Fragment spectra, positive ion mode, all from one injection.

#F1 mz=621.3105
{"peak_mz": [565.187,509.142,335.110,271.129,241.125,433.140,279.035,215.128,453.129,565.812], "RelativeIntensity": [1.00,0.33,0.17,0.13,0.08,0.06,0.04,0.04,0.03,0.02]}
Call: Composition C33H51O7P2+; not identified further. This scan alone may not settle the call. Some main peaks are unassigned, so the spectrum may be mixed. Observed at 13.4 min.

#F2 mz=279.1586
{"peak_mz": [149.023,279.158], "RelativeIntensity": [1.00,0.03], "ion": ["C8H5O3+","C16H23O4+ precursor"]}
Call: Likely formula C16H22O4 ([M+H]+, ion C16H23O4+). Likely class: Benzene and substituted derivatives. Confidence 0.78. Observed at 13.4 min.
Structure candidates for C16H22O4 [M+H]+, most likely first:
Dibutyl phthalate, CCCCOC(=O)c1ccccc1C(=O)OCCCC: 30%
Diisobutyl phthalate, CC(C)COC(=O)c1ccccc1C(=O)OCC(C)C: 7%
Octyl hydrogen phthalate, CCCCCCCCOC(=O)c1ccccc1C(=O)O: 7%
none of these: 56%

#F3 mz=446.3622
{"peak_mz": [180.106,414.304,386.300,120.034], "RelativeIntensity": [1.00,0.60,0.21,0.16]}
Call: Tentative composition C28H48NO3+. Some main peaks are unassigned, so the spectrum may be mixed. Observed at 13.4 min.

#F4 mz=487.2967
{"peak_mz": [375.173,319.109,431.234], "RelativeIntensity": [1.00,0.18,0.14], "ion": ["C21H28O4P+","C17H20O4P+","C25H36O4P+ (loss of C4H8)"]}
Call: Tentatively CC(C)(C)c1cc2c(c(C(C)(C)C)c1)OP(=O)(O)Oc1c(cc(C(C)(C)C)cc1C(C)(C)C)C2 (C29H43O4P, [M+H]+). Likely class: Organic phosphoric acids and derivatives. Confidence 0.54. Observed at 13.5 min.
Structure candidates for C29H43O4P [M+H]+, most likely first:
CC(C)(C)c1cc2c(c(C(C)(C)C)c1)OP(=O)(O)Oc1c(cc(C(C)(C)C)cc1C(C)(C)C)C2: 54%
CC(C)(C)c1ccc2c(C(C)(C)C)c1Cc1c(C(C)(C)C)ccc(c1C(C)(C)C)OP(=O)(O)O2: 4%
COP1(=O)Oc2c(cc(C(C)(C)C)cc2C(C)(C)C)-c2cc(C(C)(C)C)cc(C(C)(C)C)c2O1: 4%
CC(C)(C)c1cc2c(c(C(C)(C)C)c1)Cc1c(cc(C(C)(C)C)cc1C(C)(C)C)OP(=O)(O)O2: 4%
none of these: 34%

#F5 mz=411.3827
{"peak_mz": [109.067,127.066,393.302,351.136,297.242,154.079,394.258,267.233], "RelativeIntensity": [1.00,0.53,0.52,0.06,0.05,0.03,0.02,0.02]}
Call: Tentative composition C26H51O3+. This scan alone may not settle the call. Some main peaks are unassigned, so the spectrum may be mixed. Observed at 13.6 min.

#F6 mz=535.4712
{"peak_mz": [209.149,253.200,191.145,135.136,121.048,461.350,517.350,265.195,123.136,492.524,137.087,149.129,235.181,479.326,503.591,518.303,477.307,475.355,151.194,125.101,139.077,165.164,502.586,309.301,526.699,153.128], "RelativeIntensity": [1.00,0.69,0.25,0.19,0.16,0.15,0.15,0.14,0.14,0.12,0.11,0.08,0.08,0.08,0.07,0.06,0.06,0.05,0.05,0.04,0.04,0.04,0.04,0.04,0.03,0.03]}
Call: Composition C34H63O4+; not identified further. This scan alone may not settle the call. Observed at 13.6 min.

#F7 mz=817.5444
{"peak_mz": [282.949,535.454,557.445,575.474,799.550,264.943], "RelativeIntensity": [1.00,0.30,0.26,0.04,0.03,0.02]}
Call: Tentative composition C48H73N4O7+. This ion alone may not settle the call. Some main peaks are unassigned, so the spectrum may be mixed. Observed at 13.6 min.

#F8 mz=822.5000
{"peak_mz": [586.290,604.290,766.506,368.117,386.072,382.104,325.107,765.417,588.306,270.094,548.224,601.346,370.038], "RelativeIntensity": [1.00,0.48,0.37,0.24,0.15,0.09,0.06,0.05,0.04,0.03,0.03,0.03,0.02], "ion": ["","","","","","","C19H17O5+","","","","","",""]}
Call: Likely formula C48H69N3O7 ([M+Na]+, ion C48H69N3NaO7+). This scan alone may not settle the call. Confidence 0.77. Observed at 13.7 min.
Structure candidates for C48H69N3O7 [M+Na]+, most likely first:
CC(C)(C)c1cc(Cn2c(=O)n(Cc3cc(C(C)(C)C)c(O)c(C(C)(C)C)c3)c(=O)n(Cc3cc(C(C)(C)C)c(O)c(C(C)(C)CO)c3)c2=O)cc(C(C)(C)C)c1O (in silico): 5%
CC(C)(C)c1cc(Cn2c(=O)n(Cc3cc(C(C)(C)C)c(O)c(C(C)(C)C)c3)c(=O)n(C(O)c3cc(C(C)(C)C)c(O)c(C(C)(C)C)c3)c2=O)cc(C(C)(C)C)c1O (in silico): 3%
CC(C)(C)c1cc(Cn2c(=O)n(Cc3cc(C(C)(C)C)c(O)c(C(C)(C)C)c3)c(=O)n(Cc3cc(C(C)(C)C)c(O)c(C(C)(C)C)c3O)c2=O)cc(C(C)(C)C)c1O (in silico): 3%
none of these: 89%

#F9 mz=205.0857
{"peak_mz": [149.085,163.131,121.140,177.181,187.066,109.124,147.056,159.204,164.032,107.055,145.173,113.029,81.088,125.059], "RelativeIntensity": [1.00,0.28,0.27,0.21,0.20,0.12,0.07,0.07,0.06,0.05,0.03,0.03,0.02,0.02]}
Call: Tentative composition C12H13O3+. This scan alone may not settle the call. Some main peaks are unassigned, so the spectrum may be mixed. Observed at 13.7 min.

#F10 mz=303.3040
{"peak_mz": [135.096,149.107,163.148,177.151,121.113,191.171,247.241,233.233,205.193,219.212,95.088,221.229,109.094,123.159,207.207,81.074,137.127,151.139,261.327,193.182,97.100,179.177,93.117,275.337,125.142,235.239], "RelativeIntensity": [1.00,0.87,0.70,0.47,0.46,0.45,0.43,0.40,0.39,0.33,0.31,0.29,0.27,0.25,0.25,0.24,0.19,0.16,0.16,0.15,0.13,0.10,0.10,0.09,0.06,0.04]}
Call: Losses from the precursor: C4H8 to 247.241. By mass alone: 163.148 C12H19+. No confident formula. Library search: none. Observed at 13.8 min.

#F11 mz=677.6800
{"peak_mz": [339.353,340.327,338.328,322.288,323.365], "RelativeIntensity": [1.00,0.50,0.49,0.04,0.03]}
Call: Tentative composition C44H87N2O2+. The selected precursor is its M+2 isotope peak. Observed at 13.8 min.

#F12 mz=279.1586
{"peak_mz": [149.023,279.156,123.116,109.101,135.117], "RelativeIntensity": [1.00,0.04,0.03,0.02,0.02], "ion": ["C8H5O3+","C16H23O4+ precursor","","",""]}
Call: Tentatively Dibutyl phthalate, CCCCOC(=O)c1ccccc1C(=O)OCCCC or a related isomer (C16H22O4, [M+H]+). Likely class: Benzene and substituted derivatives. Confidence 0.52. Observed at 13.8 min.
Structure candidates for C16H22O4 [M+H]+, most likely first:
Dibutyl phthalate, CCCCOC(=O)c1ccccc1C(=O)OCCCC: 52%
Diisobutyl phthalate, CC(C)COC(=O)c1ccccc1C(=O)OCC(C)C: 7%
MEHP, CCCCC(CC)COC(=O)c1ccccc1C(=O)O: 5%
none of these: 36%

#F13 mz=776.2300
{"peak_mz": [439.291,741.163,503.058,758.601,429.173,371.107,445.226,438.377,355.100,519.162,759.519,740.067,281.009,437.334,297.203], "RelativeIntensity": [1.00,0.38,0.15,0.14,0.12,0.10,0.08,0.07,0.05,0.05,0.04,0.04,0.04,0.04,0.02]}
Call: Likely siloxane background ion. This scan alone may not settle the call. Confidence 0.93. Observed at 13.8 min.

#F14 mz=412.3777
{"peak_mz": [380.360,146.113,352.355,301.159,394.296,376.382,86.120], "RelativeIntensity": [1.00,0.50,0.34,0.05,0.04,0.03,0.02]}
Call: Composition C25H50NO3+; not identified further. This scan alone may not settle the call. Some main peaks are unassigned, so the spectrum may be mixed. Observed at 14.0 min.

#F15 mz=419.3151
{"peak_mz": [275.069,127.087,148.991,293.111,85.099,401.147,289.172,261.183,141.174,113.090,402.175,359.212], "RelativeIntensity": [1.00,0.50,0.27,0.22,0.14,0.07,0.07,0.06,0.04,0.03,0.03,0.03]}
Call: Tentative composition C26H43O4+. This scan alone may not settle the call. Some main peaks are unassigned, so the spectrum may be mixed. Observed at 14.1 min.

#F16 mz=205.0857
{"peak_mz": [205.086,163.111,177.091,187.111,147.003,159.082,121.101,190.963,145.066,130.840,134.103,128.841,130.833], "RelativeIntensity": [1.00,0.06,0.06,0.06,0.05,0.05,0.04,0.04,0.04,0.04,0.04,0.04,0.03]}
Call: Composition C12H13O3+; not identified further. This scan alone may not settle the call. Observed at 14.1 min.

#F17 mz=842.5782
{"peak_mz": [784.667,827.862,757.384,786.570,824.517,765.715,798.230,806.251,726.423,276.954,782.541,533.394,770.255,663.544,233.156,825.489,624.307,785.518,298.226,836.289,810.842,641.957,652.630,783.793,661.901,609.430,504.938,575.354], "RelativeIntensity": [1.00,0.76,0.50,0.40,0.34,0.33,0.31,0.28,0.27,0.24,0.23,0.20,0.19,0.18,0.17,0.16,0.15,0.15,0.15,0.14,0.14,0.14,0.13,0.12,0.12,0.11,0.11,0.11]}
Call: Tentative composition C50H76N5O6+. This ion alone may not settle the call. Some main peaks are unassigned, so the spectrum may be mixed. Observed at 14.2 min.

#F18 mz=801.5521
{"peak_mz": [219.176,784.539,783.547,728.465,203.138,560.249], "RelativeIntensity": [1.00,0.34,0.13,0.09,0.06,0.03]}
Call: Tentative composition C48H73N4O6+. This scan alone may not settle the call. Observed at 14.2 min.

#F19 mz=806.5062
{"peak_mz": [806.508,370.174,588.341,152.007,219.174,241.156], "RelativeIntensity": [1.00,0.22,0.16,0.05,0.04,0.04], "ion": ["C48H69N3NaO6+ precursor","C18H25N3NaO4+","","C3H3N3NaO3+","C15H23O+","C15H22NaO+"]}
Call: Tentatively CC(C)Cc1cc(Cn2c(=O)n(Cc3cc(CC(C)C)c(O)c(C(C)(C)C)c3)c(=O)n(Cc3cc(CC(C)C)c(O)c(C(C)(C)C)c3)c2=O)cc(C(C)(C)C)c1O or a related isomer (C48H69N3O6, [M+Na]+). Likely class: Benzene and substituted derivatives. Confidence 0.51. Observed at 14.2 min.
Structure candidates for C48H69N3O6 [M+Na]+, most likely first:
Irganox 3114, CC(C)(C)c1cc(Cn2c(=O)n(Cc3cc(C(C)(C)C)c(O)c(C(C)(C)C)c3)c(=O)n(Cc3cc(C(C)(C)C)c(O)c(C(C)(C)C)c3)c2=O)cc(C(C)(C)C)c1O: 30%
CC(C)Cc1cc(Cn2c(=O)n(Cc3cc(CC(C)C)c(O)c(C(C)(C)C)c3)c(=O)n(Cc3cc(CC(C)C)c(O)c(C(C)(C)C)c3)c2=O)cc(C(C)(C)C)c1O: 3%
none of these: 67%

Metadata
Acquired on: LTQ Velos ETD
Preparation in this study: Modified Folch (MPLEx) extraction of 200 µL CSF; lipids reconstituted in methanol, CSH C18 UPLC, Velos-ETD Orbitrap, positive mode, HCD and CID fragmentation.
Run type: pooled QC
Method: lipidomics LC-MS/MS positive mode
Dataset: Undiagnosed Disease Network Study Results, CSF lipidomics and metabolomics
